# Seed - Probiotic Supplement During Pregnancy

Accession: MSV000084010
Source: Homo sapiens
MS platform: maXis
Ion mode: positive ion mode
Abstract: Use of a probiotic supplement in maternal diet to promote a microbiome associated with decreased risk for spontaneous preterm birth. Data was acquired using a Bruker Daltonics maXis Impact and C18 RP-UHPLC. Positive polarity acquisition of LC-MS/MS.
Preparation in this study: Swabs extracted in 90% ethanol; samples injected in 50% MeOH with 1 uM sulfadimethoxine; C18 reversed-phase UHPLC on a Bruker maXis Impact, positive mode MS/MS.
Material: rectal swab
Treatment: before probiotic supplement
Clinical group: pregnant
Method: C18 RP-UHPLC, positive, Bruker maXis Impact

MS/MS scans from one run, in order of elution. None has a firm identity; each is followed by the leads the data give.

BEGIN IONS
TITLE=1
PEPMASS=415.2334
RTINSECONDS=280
83.0860 10 C6H11+
91.0541 4 C7H7+
97.1022 23 C7H13+
105.0347 23 C7H5O+
107.0847 13 C8H11+
113.0600 8 C6H9O2+
125.0951 48 C8H13O+
131.0875 7 C10H11+
149.0605 100 C9H9O2+
150.0631 8
159.0672 6 C7H11O4+
171.1030 29 C9H15O3+
172.0995 6
227.0576 4 C10H11O6+
227.1275 15 C12H19O4+
233.0793 19
415.2321 9 C21H35O8+ (precursor)
END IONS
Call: Composition C21H35O8+; not identified further. A better scan would help confirm this.

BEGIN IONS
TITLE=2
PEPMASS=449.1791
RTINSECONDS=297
97.1026 4 C7H13+
105.0371 5
125.0939 5 C6H14NaO+
139.1117 12 C9H15O+
171.1012 11
185.1188 14 C10H17O3+
227.1279 13
229.0701 16
241.1423 11
245.1356 9
259.1584 5
333.0951 16 C15H18NaO7+
334.0918 4
429.2464 8
447.2448 7
447.2651 8
449.1774 100 C21H30NaO9+ (precursor)
END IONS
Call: Ion formula probably C21H30NaO9+. A better scan would help confirm this.

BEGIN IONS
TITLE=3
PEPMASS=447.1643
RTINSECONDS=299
89.0598 5 C4H9O2+
105.0344 22 C7H5O+
149.0246 29 C8H5O3+
149.0595 100 C9H9O2+
150.0642 13
193.0846 7 C11H13O3+
229.0694 8 C10H13O6+
327.1382 11
445.2371 10
445.3107 8
END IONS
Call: Ion formula probably C23H27O9+. Likely class: Benzene and substituted derivatives.
Ranked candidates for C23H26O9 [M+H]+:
  O=C(OCCOCCOCCOCCOC(=O)c1ccccc1C(=O)O)c1ccccc1 (in silico) 0.13
  O=C(OCCOCCOC(=O)c1ccccc1C(=O)OCCOCCO)c1ccccc1 (in silico) 0.06
  something else 0.81
